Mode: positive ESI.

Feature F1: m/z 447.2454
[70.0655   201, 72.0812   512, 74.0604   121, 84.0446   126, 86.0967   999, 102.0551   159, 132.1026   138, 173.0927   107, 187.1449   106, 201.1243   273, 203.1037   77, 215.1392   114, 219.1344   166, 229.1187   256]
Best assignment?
Likely formula C19H34N4O8 ([M+H]+, ion C19H35N4O8+). Retention time: 82 s.
Peak formulas, by exact mass: 229.1187: C10H17N2O4+ | 219.1344: C9H19N2O4+ | 215.1392: C10H19N2O3+ | 203.1037: C8H15N2O4+ | 201.1243: C9H17N2O3+ | 187.1449: C9H19N2O2+ | 173.0927: C7H13N2O3+ | 132.1026: C6H14NO2+ | 102.0551: C4H8NO2+ | 86.0967: C5H12N+ | 84.0446: C4H6NO+ | 74.0604: C3H8NO+ | 72.0812: C4H10N+ | 70.0655: C4H8N+

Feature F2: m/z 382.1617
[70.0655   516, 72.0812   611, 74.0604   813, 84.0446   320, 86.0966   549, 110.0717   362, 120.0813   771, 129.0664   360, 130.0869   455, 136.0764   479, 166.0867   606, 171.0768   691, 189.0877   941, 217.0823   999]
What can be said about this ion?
[M+H]+ of C17H23N3O7; a weak lead is Asp-Thr-Phe, CC(O)C(NC(=O)C(N)CC(=O)O)C(=O)NC(Cc1ccccc1)C(=O)O or something close to it. Retention time: 94 s.
Structure candidates for C17H23N3O7 [M+H]+, most likely first: Thr-Asp-Phe, CC(O)C(N)C(=O)NC(CC(=O)O)C(=O)NC(Cc1ccccc1)C(=O)O (0.11) | Asp-Thr-Phe, CC(O)C(NC(=O)C(N)CC(=O)O)C(=O)NC(Cc1ccccc1)C(=O)O (0.07) | Glu-Ser-Phe, NC(CCC(=O)O)C(=O)NC(CO)C(=O)NC(Cc1ccccc1)C(=O)O (0.03) | none of these (0.79)
Peak formulas, by exact mass: 217.0823: C8H13N2O5+ | 189.0877: C7H13N2O4+ | 171.0768: C7H11N2O3+ | 166.0867: C9H12NO2+ | 136.0764: C8H10NO+ | 130.0869: C6H12NO2+ | 129.0664: C5H9N2O2+ | 120.0813: C8H10N+ | 110.0717: C5H8N3+ | 86.0966: C5H12N+ | 84.0446: C4H6NO+ | 74.0604: C3H8NO+ | 72.0812: C4H10N+ | 70.0655: C4H8N+

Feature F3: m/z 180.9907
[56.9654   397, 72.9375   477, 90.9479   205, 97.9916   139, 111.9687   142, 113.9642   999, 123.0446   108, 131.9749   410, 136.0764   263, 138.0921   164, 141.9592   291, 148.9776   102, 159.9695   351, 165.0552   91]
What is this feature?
Reads as inorganic or metal-containing ion. Retention time: 60 s.

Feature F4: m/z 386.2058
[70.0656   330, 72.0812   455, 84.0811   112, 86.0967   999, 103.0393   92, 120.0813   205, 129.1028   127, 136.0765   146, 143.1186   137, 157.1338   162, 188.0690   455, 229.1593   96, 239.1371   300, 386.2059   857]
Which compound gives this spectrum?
Likely formula C19H29N3O4 ([M+Na]+, ion C19H29N3NaO4+). Retention time: 140 s.
Structure candidates for C19H29N3O4 [M+Na]+, most likely first: Val-Val-Phe, CC(C)C(N)C(=O)NC(C(=O)NC(Cc1ccccc1)C(=O)O)C(C)C (0.48) | none of these (0.52)
Peak formulas, by exact mass: 386.2059: C19H29N3NaO4+ (precursor) | 239.1371: C10H20N2NaO3+ | 229.1593: C16H21O+ | 188.0690: C9H11NNaO2+ | 157.1338: C8H17N2O+ | 143.1186: C7H15N2O+ | 136.0765: C8H10NO+ | 129.1028: C6H13N2O+ | 120.0813: C8H10N+ | 103.0393: C4H7O3+ | 86.0967: C5H12N+ | 84.0811: C5H10N+ | 72.0812: C4H10N+ | 70.0656: C4H8N+

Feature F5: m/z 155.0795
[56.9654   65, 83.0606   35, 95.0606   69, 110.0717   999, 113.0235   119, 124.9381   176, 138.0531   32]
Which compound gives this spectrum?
Best ion formula, uncertain: C5H12N2NaO2+. Possibly formed in the source. Retention time: 14 s.

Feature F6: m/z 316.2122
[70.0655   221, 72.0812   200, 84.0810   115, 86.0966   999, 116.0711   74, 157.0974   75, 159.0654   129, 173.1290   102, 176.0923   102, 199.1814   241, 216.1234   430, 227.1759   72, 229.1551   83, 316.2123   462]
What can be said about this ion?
Best ion formula, uncertain: C16H30NO5+. This scan alone may not settle the call. Retention time: 89 s.
Structure candidates for C16H29NO5 [M+H]+, most likely first: COC(=O)CCC(=O)OCCN1C(C)(C)CC(O)CC1(C)C (0.24) | C=C(CC(=O)OC)OOCCN1C(C)(C)CC(O)CC1(C)C (0.08) | CC1(C)CC(O)CC(C)(C)N1CCOC(=O)CCCC(=O)O (in silico) (0.03) | none of these (0.65)
Peak formulas, by exact mass: 316.2123: C16H30NO5+ (precursor) | 216.1234: C10H18NO4+ | 176.0923: C7H14NO4+ | 159.0654: C7H11O4+ | 116.0711: C5H10NO2+ | 86.0966: C5H12N+ | 84.0810: C5H10N+ | 72.0812: C4H10N+ | 70.0655: C4H8N+

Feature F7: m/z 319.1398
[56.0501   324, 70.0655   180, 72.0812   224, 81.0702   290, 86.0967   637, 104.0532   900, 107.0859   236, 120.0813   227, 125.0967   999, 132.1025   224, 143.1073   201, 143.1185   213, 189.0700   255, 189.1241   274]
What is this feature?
Precursor loses C6H8O6 to 143.1073. By mass alone: 143.1185 C7H15N2O+, 143.1073 C8H15O2+, 132.1025 C6H14NO2+, 125.0967 C8H13O+, 120.0813 C8H10N+, 107.0859 C8H11+, 86.0967 C5H12N+, 81.0702 C6H9+, 72.0812 C4H10N+, 70.0655 C4H8N+, 56.0501 C3H6N+. Retention time: 124 s.

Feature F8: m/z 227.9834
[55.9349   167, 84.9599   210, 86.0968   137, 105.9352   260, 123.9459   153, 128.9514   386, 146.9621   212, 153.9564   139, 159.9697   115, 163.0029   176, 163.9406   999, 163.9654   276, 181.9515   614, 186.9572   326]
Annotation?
Reads as inorganic or metal-containing ion. Retention time: 11 s.

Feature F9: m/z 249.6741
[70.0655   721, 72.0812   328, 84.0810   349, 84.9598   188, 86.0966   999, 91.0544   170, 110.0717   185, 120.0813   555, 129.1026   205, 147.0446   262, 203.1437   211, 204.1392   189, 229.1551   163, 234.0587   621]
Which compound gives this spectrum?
Not annotated. Retention time: 116 s.

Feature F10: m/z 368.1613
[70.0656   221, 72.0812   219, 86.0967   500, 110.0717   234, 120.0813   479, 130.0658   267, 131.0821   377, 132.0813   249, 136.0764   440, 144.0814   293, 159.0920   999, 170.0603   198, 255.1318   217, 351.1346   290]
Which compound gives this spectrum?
[M+H]+ of C20H21N3O4; probably Tryptophyltyrosine, NC(Cc1c[nH]c2ccccc12)C(=O)NC(Cc1ccc(O)cc1)C(=O)O or a near isomer. Class: Carboxylic acids and derivatives. Retention time: 130 s.
Structure candidates for C20H21N3O4 [M+H]+, most likely first: Tryptophyltyrosine, NC(Cc1c[nH]c2ccccc12)C(=O)NC(Cc1ccc(O)cc1)C(=O)O (0.71) | none of these (0.29)
Peak formulas, by exact mass: 351.1346: C20H19N2O4+ | 170.0603: C11H8NO+ | 159.0920: C10H11N2+ | 144.0814: C10H10N+ | 136.0764: C8H10NO+ | 132.0813: C9H10N+ | 131.0821: C5H11N2O2+ | 130.0658: C9H8N+ | 120.0813: C8H10N+ | 110.0717: C5H8N3+ | 86.0967: C5H12N+ | 72.0812: C4H10N+ | 70.0656: C4H8N+

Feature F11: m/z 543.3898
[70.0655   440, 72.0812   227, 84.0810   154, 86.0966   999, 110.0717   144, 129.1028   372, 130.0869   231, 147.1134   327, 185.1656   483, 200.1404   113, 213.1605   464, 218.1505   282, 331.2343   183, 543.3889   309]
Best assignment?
By mass alone: 147.1134 C6H15N2O2+, 130.0869 C6H12NO2+, 129.1028 C6H13N2O+, 110.0717 C5H8N3+, 86.0966 C5H12N+, 84.0810 C5H10N+, 72.0812 C4H10N+, 70.0655 C4H8N+. Retention time: 105 s.

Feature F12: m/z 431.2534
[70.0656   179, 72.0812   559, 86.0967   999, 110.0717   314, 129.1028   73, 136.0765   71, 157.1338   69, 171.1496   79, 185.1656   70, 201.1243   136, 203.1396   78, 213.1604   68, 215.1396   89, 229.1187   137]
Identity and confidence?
[M+H]+ of C19H34N4O7; a weak lead is CCC(C)C(N)C(=O)NC(C)C(=O)NC(C(=O)NC(CCC(=O)O)C(=O)O)C(C)C or something close to it. Retention time: 109 s.
Peak formulas, by exact mass: 229.1187: C10H17N2O4+ | 215.1396: C10H19N2O3+ | 213.1604: C11H21N2O2+ | 203.1396: C9H19N2O3+ | 201.1243: C9H17N2O3+ | 185.1656: C10H21N2O+ | 171.1496: C9H19N2O+ | 157.1338: C8H17N2O+ | 136.0765: C8H10NO+ | 129.1028: C6H13N2O+ | 110.0717: C5H8N3+ | 86.0967: C5H12N+ | 72.0812: C4H10N+ | 70.0656: C4H8N+

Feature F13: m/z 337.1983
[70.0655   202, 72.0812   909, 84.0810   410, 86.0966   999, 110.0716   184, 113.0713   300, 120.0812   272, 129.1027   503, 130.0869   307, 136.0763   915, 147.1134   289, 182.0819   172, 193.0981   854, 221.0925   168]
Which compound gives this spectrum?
Candidate ion formulas, none certain: C15H25N6O3+, score 0.11. By mass alone: 147.1134 C6H15N2O2+, 136.0763 C8H10NO+, 130.0869 C6H12NO2+, 129.1027 C6H13N2O+, 120.0812 C8H10N+, 113.0713 C5H9N2O+, 110.0716 C5H8N3+, 86.0966 C5H12N+, 84.0810 C5H10N+, 72.0812 C4H10N+, 70.0655 C4H8N+. Retention time: 88 s.

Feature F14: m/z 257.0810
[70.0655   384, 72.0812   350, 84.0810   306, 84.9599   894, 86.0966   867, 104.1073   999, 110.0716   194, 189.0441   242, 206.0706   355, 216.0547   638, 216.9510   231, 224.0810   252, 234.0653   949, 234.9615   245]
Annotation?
Probably not a sample metabolite as such: calcium adduct ion, CaC9H17N2O4+. Retention time: 25 s.

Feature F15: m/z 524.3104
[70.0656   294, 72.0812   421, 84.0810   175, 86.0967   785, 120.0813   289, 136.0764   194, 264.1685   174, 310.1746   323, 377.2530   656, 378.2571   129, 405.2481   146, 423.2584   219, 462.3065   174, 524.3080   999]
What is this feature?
By mass alone: 136.0764 C8H10NO+, 120.0813 C8H10N+, 86.0967 C5H12N+, 84.0810 C5H10N+, 72.0812 C4H10N+, 70.0656 C4H8N+. Retention time: 135 s.

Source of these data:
Sample origin: Mus musculus
Instrument: Q-Exactive
Preparation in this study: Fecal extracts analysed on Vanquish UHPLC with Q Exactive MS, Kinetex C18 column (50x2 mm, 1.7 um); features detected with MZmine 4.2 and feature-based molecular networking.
Material: feces
Genotype: Apoe knockout
Project: ApoEKO IHC mousegut
